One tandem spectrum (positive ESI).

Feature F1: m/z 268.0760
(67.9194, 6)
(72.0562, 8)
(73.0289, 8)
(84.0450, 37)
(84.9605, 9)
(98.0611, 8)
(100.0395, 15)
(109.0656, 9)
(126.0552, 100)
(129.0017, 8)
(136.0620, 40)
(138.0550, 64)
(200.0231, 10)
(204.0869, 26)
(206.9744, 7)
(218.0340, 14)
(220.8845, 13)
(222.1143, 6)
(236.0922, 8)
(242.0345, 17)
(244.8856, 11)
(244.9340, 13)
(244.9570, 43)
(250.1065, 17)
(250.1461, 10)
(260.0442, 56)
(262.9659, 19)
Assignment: Small ions: 138.0550 C7H8NO2+, 126.0552 C6H8NO2+, 100.0395 C4H6NO2+, 84.0450 C4H6NO+, 73.0289 C3H5O2+, 72.0562 C2H6N3+. No formula scored well. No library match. Retention 1.5 min.

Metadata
Source given for the study: environmental samples
Preparation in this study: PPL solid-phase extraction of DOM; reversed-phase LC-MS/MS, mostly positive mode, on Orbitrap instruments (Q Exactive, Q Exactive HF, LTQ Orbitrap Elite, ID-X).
Material: algae extract
Extract: PPL solid-phase extraction
Method: laboratory 7
Dataset: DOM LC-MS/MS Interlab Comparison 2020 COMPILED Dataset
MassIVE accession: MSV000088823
